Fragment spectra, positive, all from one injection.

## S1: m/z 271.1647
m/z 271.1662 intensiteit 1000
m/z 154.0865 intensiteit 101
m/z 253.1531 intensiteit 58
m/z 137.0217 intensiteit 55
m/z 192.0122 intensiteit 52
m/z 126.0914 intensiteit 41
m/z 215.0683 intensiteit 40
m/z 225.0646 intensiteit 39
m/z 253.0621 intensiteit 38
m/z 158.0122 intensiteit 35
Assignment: Fragments with one fitting formula: 154.0865 C8H12NO2+, 126.0914 C7H12NO+. No confident formula. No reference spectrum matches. Elutes at 134 s.

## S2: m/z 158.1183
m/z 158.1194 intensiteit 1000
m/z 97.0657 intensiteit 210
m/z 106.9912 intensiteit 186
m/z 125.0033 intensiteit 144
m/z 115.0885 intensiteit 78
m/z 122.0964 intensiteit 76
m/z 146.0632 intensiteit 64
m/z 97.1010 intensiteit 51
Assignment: Precursor loses 2 H2O to 122.0964. Fragments with one fitting formula: 97.1010 C7H13+. No confident formula. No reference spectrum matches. Elutes at 137 s.

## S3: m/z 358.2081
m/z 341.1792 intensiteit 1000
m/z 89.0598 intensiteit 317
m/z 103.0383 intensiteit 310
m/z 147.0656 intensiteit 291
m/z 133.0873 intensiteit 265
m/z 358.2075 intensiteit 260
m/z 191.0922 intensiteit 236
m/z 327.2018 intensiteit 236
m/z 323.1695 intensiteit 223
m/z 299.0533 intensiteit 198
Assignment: Probably not a sample metabolite as such: magnesium adduct ion, MgC16H33N3O2Cl+. Estimated probability 0.54. Elutes at 139 s.

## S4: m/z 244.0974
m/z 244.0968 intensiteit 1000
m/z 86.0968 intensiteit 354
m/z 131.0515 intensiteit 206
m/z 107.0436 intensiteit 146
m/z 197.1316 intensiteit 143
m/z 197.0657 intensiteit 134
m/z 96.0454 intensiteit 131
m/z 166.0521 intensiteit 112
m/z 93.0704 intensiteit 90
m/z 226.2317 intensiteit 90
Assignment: Ion formula probably C14H14NO3+. A better scan would help confirm this. Elutes at 140 s.

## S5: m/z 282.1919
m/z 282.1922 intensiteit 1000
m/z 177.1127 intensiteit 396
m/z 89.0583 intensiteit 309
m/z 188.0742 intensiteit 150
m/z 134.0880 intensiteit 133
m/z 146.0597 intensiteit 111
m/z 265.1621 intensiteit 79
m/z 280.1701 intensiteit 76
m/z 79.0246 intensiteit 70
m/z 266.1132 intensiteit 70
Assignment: Ion formula probably C12H28NO6+. Elutes at 143 s.

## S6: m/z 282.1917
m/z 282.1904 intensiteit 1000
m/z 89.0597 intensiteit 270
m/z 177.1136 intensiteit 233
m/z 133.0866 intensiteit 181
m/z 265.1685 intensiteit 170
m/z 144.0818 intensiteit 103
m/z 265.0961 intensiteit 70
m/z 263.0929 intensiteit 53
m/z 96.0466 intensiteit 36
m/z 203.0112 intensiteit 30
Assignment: The ion is C12H28NO6+. A better scan would help confirm this. Elutes at 144 s.

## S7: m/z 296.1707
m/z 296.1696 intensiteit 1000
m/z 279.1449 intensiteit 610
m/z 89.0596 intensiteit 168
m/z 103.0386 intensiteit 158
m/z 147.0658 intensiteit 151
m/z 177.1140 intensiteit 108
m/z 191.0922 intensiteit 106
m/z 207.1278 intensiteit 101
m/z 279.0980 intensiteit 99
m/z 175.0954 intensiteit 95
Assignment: Precursor loses NH3 to 279.1449. Likely formula C12H22O7 ([M+NH4]+, ion C12H26NO7+). Estimated probability 0.84. Elutes at 145 s.
Ranked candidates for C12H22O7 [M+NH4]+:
1,4,7,10,13,16-hexaoxacyclooctadecan-2-one, O=C1COCCOCCOCCOCCOCCO1, p=53%
2-(1,4,7,10,13-pentaoxacyclopentadec-2-yl)acetic acid, O=C(O)CC1COCCOCCOCCOCCO1, p=6%
none of these, p=41%

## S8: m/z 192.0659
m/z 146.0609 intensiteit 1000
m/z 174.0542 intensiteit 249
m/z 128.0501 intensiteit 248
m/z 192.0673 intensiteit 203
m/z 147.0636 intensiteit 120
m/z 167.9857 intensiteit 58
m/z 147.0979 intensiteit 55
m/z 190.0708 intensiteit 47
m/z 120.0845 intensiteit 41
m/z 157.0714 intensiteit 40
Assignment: Precursor loses CH2O2 to 146.0609, CH2O2 + H2O to 128.0501. [M+H]+ of C10H9NO3; best candidate, uncertain: (2-oxo-2,3-dihydro-1H-indol-3-yl)acetic acid, O=C(O)CC1C(O)=Nc2ccccc21. A better scan would help confirm this. Estimated probability 0.57. Elutes at 145 s.
Ranked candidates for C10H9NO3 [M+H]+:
(2-oxo-2,3-dihydro-1H-indol-3-yl)acetic acid, O=C(O)CC1C(O)=Nc2ccccc21, p=57%
5-hydroxyindole-3-acetic acid, O=C(O)Cc1c[nH]c2ccc(O)cc12, p=4%
none of these, p=39%

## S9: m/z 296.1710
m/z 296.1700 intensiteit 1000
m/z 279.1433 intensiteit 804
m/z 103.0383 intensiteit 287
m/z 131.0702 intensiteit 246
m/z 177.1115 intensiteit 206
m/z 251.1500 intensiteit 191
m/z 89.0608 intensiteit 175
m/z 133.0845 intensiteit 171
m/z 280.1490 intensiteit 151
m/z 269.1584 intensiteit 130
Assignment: Precursor loses CH3NO to 251.1500. Ion formula probably C12H26NO7+. Estimated probability 0.58. Elutes at 146 s.

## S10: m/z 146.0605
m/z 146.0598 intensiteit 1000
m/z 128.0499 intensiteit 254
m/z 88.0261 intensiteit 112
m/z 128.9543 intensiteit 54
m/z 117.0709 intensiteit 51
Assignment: Precursor loses H2O to 128.0499. Ion formula probably C9H8NO+. Estimated probability 0.54. Elutes at 146 s.

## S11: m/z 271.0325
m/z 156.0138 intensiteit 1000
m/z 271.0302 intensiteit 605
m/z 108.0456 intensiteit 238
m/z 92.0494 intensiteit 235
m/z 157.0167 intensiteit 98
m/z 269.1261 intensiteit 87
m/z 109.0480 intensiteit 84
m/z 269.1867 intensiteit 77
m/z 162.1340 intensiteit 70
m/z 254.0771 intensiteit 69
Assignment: Fragments with one fitting formula: 92.0494 C6H6N+. No confident formula. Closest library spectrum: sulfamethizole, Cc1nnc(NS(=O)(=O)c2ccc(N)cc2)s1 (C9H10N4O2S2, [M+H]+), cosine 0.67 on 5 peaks; too weak to name it. Elutes at 147 s.

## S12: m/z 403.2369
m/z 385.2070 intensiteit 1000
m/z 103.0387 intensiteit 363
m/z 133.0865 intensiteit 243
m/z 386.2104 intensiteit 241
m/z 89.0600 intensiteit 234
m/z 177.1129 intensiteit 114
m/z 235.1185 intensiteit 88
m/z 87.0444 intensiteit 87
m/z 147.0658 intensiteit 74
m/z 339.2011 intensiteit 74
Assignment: Probably not a sample metabolite as such: magnesium adduct ion, MgC14H36N4O6Na+. Estimated probability 0.73. Elutes at 150 s.

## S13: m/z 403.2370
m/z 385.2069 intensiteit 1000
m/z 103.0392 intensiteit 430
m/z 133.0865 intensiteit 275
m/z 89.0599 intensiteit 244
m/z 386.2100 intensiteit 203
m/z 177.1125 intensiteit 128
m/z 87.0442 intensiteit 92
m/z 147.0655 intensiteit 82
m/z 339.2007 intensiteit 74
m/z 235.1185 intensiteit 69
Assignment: Probably not a sample metabolite as such: magnesium adduct ion, MgC14H36N4O6Na+. Estimated probability 0.73. Elutes at 150 s.

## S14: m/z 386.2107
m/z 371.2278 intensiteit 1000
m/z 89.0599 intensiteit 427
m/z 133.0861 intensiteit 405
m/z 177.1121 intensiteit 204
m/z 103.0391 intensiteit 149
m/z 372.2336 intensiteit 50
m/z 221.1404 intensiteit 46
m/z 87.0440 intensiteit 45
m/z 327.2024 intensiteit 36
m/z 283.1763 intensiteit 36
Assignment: Probably not a sample metabolite as such: magnesium adduct ion, MgC13H34N2O9+. Estimated probability 0.74. Elutes at 151 s.

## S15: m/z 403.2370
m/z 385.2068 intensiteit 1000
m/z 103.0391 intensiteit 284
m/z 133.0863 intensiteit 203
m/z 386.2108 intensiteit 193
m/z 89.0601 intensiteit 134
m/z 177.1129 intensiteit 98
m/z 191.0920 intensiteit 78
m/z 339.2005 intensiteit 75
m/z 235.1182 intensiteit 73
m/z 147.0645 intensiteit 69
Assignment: Probably not a sample metabolite as such: magnesium adduct ion, MgC14H36N4O6Na+. Estimated probability 0.73. Elutes at 151 s.

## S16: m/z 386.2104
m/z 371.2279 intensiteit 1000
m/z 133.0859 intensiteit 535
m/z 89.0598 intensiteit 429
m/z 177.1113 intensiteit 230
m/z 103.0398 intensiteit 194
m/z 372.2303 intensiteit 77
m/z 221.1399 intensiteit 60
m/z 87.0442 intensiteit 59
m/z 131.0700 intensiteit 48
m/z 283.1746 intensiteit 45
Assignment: Probably not a sample metabolite as such: magnesium adduct ion, MgC13H34N2O9+. Estimated probability 0.74. Elutes at 151 s.

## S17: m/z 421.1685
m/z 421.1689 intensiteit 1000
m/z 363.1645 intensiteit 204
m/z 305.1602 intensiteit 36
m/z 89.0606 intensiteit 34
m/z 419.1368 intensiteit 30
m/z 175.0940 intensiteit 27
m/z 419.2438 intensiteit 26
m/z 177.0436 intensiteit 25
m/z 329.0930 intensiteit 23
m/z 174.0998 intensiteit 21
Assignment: Ion formula probably C16H30NaO11+. Estimated probability 0.55. Elutes at 152 s.

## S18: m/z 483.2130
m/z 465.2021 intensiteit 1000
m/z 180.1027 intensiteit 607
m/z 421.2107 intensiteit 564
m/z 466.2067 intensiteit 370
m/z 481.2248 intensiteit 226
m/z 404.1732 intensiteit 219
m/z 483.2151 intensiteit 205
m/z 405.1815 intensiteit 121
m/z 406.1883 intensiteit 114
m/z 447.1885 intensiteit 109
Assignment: Precursor loses H2O to 465.2021. Likely formula C26H30N2O7 ([M+H]+, ion C26H31N2O7+). A better scan would help confirm this. Estimated probability 0.84. Elutes at 152 s.

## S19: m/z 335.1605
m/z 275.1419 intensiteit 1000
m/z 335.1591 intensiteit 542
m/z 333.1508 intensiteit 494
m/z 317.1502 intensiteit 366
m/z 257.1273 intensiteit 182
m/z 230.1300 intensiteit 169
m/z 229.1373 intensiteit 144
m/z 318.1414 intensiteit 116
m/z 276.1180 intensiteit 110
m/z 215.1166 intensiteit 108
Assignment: Precursor loses H2O to 317.1502. Likely formula C17H22N2O5 ([M+H]+, ion C17H23N2O5+). Some main peaks are unassigned, so the spectrum may be mixed. Elutes at 152 s.

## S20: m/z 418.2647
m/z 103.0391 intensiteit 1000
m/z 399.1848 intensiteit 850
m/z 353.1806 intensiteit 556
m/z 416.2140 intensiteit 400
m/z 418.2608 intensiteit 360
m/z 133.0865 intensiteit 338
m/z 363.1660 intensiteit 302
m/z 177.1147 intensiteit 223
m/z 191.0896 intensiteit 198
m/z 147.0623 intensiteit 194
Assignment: Fragments with one fitting formula: 103.0391 C4H7O3+. No confident formula. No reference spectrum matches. Elutes at 152 s.

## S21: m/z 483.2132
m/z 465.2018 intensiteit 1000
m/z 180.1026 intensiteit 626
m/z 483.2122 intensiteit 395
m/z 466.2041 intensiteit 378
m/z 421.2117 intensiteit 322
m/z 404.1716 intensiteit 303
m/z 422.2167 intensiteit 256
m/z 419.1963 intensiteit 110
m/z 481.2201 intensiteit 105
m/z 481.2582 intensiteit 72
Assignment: Precursor loses H2O to 465.2018, CH2O2 + H2O to 419.1963. Likely formula C26H30N2O7 ([M+H]+, ion C26H31N2O7+). A better scan would help confirm this. Estimated probability 0.84. Elutes at 153 s.

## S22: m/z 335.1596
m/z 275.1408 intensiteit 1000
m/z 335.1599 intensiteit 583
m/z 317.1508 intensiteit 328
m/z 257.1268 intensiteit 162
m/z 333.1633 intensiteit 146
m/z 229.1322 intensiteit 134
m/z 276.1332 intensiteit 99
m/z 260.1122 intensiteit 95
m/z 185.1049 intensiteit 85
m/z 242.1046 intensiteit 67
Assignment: Ion formula probably C17H23N2O5+. A better scan would help confirm this. Elutes at 153 s.

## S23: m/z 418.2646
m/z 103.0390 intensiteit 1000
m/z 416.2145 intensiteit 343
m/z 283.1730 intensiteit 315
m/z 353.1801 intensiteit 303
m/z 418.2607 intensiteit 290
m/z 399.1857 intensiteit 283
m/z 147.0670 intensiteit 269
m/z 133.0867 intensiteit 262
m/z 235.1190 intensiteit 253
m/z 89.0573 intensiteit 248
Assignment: Fragments with one fitting formula: 147.0670 C7H7N4+, 103.0390 C4H7O3+. No confident formula. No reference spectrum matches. Elutes at 153 s.

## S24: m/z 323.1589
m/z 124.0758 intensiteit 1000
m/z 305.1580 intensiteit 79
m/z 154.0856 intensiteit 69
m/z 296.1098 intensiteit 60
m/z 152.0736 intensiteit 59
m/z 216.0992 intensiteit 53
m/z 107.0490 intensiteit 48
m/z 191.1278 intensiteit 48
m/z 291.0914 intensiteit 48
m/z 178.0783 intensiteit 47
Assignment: Ion formula probably C16H23N2O5+. A better scan would help confirm this. Estimated probability 0.69. Elutes at 154 s.

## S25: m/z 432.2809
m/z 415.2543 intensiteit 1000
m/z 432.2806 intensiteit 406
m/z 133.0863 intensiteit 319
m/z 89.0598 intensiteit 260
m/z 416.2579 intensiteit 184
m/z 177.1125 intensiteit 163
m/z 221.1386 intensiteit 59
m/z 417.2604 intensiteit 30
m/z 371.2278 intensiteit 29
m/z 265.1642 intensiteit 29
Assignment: Precursor loses NH3 to 415.2543. Likely Nonaethylene glycol, OCCOCCOCCOCCOCCOCCOCCOCCOCCO (C18H38O10, [M+NH4]+). Class: Organooxygen compounds. Estimated probability 0.87. Elutes at 155 s.
Ranked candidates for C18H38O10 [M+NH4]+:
Nonaethylene glycol, OCCOCCOCCOCCOCCOCCOCCOCCOCCO, p=87%
none of these, p=13%

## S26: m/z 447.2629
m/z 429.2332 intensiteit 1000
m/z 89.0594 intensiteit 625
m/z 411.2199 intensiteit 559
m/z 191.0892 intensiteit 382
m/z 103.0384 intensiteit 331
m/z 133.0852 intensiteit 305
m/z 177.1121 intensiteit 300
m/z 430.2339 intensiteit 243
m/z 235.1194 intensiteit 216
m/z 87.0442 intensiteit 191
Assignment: Fragments with one fitting formula: 89.0594 C4H9O2+, 87.0442 C4H7O2+. Often a marker: 89.0594 (polyethylene glycol unit); isomers are possible. No confident formula. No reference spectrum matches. Elutes at 155 s.

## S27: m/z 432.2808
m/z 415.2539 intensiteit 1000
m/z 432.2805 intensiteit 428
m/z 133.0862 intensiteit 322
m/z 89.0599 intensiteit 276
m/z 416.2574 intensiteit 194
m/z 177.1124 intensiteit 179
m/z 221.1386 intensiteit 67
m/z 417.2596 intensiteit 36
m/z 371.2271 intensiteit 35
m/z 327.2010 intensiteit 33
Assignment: Precursor loses NH3 to 415.2539. Likely Nonaethylene glycol, OCCOCCOCCOCCOCCOCCOCCOCCOCCO (C18H38O10, [M+NH4]+). Class: Organooxygen compounds. Estimated probability 0.87. Elutes at 155 s.
Ranked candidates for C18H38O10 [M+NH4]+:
Nonaethylene glycol, OCCOCCOCCOCCOCCOCCOCCOCCOCCO, p=87%
none of these, p=13%

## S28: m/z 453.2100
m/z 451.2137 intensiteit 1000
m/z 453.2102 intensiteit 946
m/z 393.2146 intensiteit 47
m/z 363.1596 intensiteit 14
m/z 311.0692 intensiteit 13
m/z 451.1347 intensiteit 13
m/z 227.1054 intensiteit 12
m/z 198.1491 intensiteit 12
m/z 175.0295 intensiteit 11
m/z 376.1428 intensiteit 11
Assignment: The ion is C18H38KO10+. This ion alone may not settle the call. Elutes at 156 s.

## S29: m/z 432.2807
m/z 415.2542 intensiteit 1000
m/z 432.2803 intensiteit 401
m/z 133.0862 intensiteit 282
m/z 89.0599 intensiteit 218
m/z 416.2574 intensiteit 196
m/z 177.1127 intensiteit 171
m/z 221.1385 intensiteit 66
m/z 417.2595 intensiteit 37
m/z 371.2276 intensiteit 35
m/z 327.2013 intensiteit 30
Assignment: Precursor loses NH3 to 415.2542. Likely Nonaethylene glycol, OCCOCCOCCOCCOCCOCCOCCOCCOCCO (C18H38O10, [M+NH4]+). Class: Organooxygen compounds. Estimated probability 0.87. Elutes at 156 s.
Ranked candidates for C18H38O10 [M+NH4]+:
Nonaethylene glycol, OCCOCCOCCOCCOCCOCCOCCOCCOCCO, p=87%
none of these, p=13%

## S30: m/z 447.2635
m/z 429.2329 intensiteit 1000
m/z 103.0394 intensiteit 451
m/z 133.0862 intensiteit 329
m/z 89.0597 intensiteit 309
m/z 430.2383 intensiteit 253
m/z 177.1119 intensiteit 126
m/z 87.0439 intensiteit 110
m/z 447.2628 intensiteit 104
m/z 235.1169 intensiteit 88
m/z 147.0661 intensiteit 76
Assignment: Fragments with one fitting formula: 103.0394 C4H7O3+, 89.0597 C4H9O2+, 87.0439 C4H7O2+. Often a marker: 89.0597 (polyethylene glycol unit); isomers are possible. No confident formula. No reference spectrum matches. Elutes at 157 s.

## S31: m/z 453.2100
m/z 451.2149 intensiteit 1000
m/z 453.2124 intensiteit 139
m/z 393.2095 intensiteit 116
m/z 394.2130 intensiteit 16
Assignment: The ion is C18H38KO10+. This ion alone may not settle the call. Some main peaks are unassigned, so the spectrum may be mixed. Elutes at 157 s.

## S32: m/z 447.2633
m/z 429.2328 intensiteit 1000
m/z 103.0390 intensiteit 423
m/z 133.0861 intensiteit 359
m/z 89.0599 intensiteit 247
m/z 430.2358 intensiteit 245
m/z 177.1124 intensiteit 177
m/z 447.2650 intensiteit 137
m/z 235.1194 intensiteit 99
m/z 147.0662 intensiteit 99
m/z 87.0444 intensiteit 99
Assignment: Fragments with one fitting formula: 103.0390 C4H7O3+, 89.0599 C4H9O2+, 87.0444 C4H7O2+. Often a marker: 89.0599 (polyethylene glycol unit); isomers are possible. No confident formula. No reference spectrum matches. Elutes at 157 s.

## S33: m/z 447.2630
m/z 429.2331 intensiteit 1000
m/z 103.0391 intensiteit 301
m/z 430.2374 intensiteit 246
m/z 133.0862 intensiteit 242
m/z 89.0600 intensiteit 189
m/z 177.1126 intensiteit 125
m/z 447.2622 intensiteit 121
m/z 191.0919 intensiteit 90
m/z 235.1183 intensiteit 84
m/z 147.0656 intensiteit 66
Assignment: Fragments with one fitting formula: 147.0656 C6H11O4+, 103.0391 C4H7O3+, 89.0600 C4H9O2+. Often a marker: 89.0600 (polyethylene glycol unit); isomers are possible. No confident formula. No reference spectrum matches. Elutes at 158 s.

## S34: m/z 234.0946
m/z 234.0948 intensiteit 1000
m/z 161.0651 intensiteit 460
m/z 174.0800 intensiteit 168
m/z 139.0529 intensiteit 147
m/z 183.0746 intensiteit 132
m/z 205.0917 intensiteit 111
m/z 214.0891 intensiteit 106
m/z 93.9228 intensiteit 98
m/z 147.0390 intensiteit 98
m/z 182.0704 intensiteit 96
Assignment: Precursor loses HF to 214.0891. No confident formula. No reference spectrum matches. Elutes at 158 s.

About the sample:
Organism: Homo sapiens
Mass spectrometer: maXis
Study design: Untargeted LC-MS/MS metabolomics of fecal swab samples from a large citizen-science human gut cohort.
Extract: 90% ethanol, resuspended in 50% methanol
Material: feces
Dataset: AmericanGut3K dataset
Accession: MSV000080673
